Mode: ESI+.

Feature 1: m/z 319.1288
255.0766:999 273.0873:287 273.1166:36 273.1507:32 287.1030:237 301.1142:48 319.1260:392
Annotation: Best ion formula, uncertain: C16H19N2O5+. RT = 3.5 min.
Peaks: 255.0766 C14H11N2O3+ (C2H8O2 lost); 273.0873 C14H13N2O4+ (C2H6O lost); 287.1030 C15H15N2O4+ (CH4O lost); 319.1260 C16H19N2O5+ (precursor)

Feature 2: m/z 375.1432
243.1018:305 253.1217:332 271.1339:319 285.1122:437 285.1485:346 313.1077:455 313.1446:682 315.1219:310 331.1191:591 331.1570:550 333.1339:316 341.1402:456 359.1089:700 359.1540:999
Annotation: Mass differences fit C2H2O to 333.1339, C2H4O2 to 315.1219, C5H8O4 to 243.1018. RT = 4.2 min

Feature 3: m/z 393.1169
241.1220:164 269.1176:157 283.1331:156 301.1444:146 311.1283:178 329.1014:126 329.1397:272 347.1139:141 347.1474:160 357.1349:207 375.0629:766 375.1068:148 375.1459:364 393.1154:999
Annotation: Mass differences fit H2O to 375.1068, CH2O2 + H2O to 329.1014. RT = 4.3 min

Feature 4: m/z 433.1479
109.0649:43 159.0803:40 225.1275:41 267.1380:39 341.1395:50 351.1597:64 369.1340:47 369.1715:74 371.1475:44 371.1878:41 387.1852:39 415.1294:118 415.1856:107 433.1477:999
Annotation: Best ion formula, uncertain: C22H25O9+. Another ion of the same compound would help confirm this. RT = 5.2 min.
Peaks: 109.0649 C7H9O+; 159.0803 C11H11O+; 225.1275 C16H17O+; 267.1380 C18H19O2+; 341.1395 C20H21O5+ (C2H4O4 lost); 369.1340 C21H21O6+ (CH2O2 + H2O lost); 433.1477 C22H25O9+ (precursor)

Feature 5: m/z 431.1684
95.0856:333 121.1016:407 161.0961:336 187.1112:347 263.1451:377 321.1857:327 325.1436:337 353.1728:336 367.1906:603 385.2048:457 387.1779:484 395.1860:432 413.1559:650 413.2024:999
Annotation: Mass differences fit CO2 to 387.1779. By mass alone: 121.1016 C9H13+, 95.0856 C7H11+. RT = 7.0 min

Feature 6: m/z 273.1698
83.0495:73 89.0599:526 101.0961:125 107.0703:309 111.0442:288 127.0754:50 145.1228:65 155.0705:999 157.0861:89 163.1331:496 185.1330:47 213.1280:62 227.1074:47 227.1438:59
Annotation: Best ion formula, uncertain: C14H25O5+. RT = 7.6 min.
Possible structures for C14H26O6 [M+H-H2O]+ (probability): 14% 6-[2-(2-butoxyethoxy)ethoxy]-6-oxohexanoic acid, CCCCOCCOCCOC(=O)CCCCC(=O)O; 86% none of these
Peaks: 83.0495 C5H7O+; 89.0599 C4H9O2+; 101.0961 C6H13O+; 107.0703 C4H11O3+; 111.0442 C6H7O2+; 127.0754 C7H11O2+; 145.1228 C8H17O2+; 155.0705 C8H11O3+; 157.0861 C8H13O3+; 163.1331 C8H19O3+

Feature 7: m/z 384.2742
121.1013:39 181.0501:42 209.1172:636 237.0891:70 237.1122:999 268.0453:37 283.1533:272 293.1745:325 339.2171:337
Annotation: Mass differences fit C2H7N to 339.2171. Formula candidates: C21H38NO5+ 0.55. Under C21H38NO5+: peaks explained: 339.2171 C19H31O5+, 283.1533 C15H23O5+, 209.1172 C12H17O3+, 181.0501 C9H9O4+. RT = 10.4 min

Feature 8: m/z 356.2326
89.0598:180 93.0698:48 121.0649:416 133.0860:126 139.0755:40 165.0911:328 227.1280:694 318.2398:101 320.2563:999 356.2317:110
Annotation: Mass differences fit HCl to 320.2563. By mass alone: 165.0911 C10H13O2+, 133.0860 C6H13O3+, 121.0649 C8H9O+, 89.0598 C4H9O2+. Possible markers: 89.0598 (polyethylene glycol unit). RT = 10.5 min

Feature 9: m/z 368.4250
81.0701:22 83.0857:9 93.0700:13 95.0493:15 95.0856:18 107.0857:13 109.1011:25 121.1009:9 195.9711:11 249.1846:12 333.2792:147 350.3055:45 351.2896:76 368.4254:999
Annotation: Best ion formula, uncertain: C25H54N+. This scan alone may not settle the call. RT = 10.5 min

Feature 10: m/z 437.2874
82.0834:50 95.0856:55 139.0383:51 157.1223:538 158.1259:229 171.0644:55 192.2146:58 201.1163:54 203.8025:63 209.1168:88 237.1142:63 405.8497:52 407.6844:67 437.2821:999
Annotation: By mass alone: 157.1223 C9H17O2+, 95.0856 C7H11+. RT = 10.9 min

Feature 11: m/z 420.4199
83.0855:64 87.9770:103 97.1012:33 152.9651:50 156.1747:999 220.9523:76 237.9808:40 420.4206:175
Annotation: Ion C28H54NO+, likely [M+H]+ of C28H53NO; structure open. RT = 12.2 min.
Peaks: 83.0855 C6H11+; 156.1747 C10H22N+; 420.4206 C28H54NO+ (precursor)

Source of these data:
Source given for the study: environmental samples
Acquired on: Q Exactive
Extract: solid phase extraction (PPL), methanol
Material: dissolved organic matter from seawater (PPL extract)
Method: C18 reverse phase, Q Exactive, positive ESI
Data set: Lab ETNP 2017 and 2018
Repository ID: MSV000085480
